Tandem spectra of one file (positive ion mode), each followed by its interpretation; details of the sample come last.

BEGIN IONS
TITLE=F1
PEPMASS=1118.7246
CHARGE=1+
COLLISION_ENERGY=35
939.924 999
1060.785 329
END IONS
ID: Tentative composition C60H96N9O11+. Another ion of the same compound would help confirm this. Much of the strong signal is not assigned to this ion. Retention 493 s.

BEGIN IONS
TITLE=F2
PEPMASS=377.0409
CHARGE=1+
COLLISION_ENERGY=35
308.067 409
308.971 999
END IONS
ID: Reads as inorganic or metal-containing ion. Confidence 0.80. Retention 494 s.

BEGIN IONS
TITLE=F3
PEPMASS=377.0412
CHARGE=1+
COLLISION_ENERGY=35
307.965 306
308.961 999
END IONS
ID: Reads as inorganic or metal-containing ion. This scan alone may not settle the call. Confidence 0.78. Retention 495 s.

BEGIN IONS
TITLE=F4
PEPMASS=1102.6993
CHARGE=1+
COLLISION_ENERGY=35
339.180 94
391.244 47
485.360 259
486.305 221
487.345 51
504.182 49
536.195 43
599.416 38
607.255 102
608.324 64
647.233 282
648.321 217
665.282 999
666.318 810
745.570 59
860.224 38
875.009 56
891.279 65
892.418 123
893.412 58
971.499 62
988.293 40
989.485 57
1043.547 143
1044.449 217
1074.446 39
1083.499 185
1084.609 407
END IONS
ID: Tentatively Aureobasidin A, CCC(C)C1NC(=O)C2CCCN2C(=O)C(Cc2ccccc2)N(C)C(=O)C(Cc2ccccc2)NC(=O)C(C(C)C)N(C)C(=O)C(C(C)CC)OC(=O)C(C(C)(C)O)N(C)C(=O)C(CC(C)C)NC(=O)C(C(C)C)N(C)C1=O or a related isomer (C60H92N8O11, [M+H]+). The selected precursor is its M+1 isotope peak. Confidence 0.52. Retention 496 s.

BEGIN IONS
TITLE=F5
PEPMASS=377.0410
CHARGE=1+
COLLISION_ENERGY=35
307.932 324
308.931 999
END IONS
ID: Reads as inorganic or metal-containing ion. This scan alone may not settle the call. Confidence 0.78. Retention 497 s.

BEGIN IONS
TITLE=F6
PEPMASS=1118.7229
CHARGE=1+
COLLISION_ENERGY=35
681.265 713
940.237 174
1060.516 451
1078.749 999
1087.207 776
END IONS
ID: Tentative composition C60H96N9O11+. Another ion of the same compound would help confirm this. Much of the strong signal is not assigned to this ion. Retention 499 s.

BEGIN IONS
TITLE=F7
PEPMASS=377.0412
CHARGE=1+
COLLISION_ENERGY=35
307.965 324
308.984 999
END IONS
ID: Reads as inorganic or metal-containing ion. This scan alone may not settle the call. Confidence 0.78. Retention 501 s.

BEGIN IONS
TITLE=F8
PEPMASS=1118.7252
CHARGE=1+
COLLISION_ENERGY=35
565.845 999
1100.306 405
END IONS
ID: Tentative composition C60H96N9O11+. Another ion of the same compound would help confirm this. Much of the strong signal is not assigned to this ion. Retention 503 s.

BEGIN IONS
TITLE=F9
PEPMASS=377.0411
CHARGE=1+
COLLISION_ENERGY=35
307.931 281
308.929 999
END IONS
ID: Reads as inorganic or metal-containing ion. This scan alone may not settle the call. Confidence 0.78. Retention 503 s.

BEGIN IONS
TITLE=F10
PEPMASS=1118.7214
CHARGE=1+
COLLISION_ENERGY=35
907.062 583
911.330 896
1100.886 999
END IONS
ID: Tentative composition C60H96N9O11+. Another ion of the same compound would help confirm this. Much of the strong signal is not assigned to this ion. Retention 506 s.

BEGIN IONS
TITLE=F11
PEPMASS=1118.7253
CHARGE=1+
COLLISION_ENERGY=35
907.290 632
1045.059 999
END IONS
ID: Tentative composition C60H96N9O11+. Another ion of the same compound would help confirm this. Much of the strong signal is not assigned to this ion. Retention 508 s.

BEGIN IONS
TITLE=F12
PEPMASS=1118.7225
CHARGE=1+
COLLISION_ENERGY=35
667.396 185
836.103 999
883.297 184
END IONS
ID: Tentative composition C60H96N9O11+. Another ion of the same compound would help confirm this. Much of the strong signal is not assigned to this ion. Retention 512 s.

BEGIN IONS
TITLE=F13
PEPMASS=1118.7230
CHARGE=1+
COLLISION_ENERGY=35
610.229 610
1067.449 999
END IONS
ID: Tentative composition C60H96N9O11+. Another ion of the same compound would help confirm this. Much of the strong signal is not assigned to this ion. Retention 515 s.

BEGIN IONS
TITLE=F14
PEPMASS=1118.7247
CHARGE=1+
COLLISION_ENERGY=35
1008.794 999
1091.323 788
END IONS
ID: Tentative composition C60H96N9O11+. Another ion of the same compound would help confirm this. Much of the strong signal is not assigned to this ion. Retention 518 s.

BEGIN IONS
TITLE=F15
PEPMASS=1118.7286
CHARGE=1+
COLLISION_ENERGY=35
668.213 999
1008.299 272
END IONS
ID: Tentatively Aureobasidin A, CCC(C)C1NC(=O)C2CCCN2C(=O)C(Cc2ccccc2)N(C)C(=O)C(Cc2ccccc2)NC(=O)C(C(C)C)N(C)C(=O)C(C(C)CC)OC(=O)C(C(C)(C)O)N(C)C(=O)C(CC(C)C)NC(=O)C(C(C)C)N(C)C1=O or a related isomer (C60H92N8O11, [M+NH4]+). Another ion of the same compound would help confirm this. Confidence 0.52. Retention 527 s.

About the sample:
Organism listed for the study: Brassica oleracea var. capitata
Mass spectrometer: LTQ-FT (Thermo Fisher Scientific)
This injection: organism: Brassica oleracea var. capitata; cultivar: K7-705; tissue: leaf
Title: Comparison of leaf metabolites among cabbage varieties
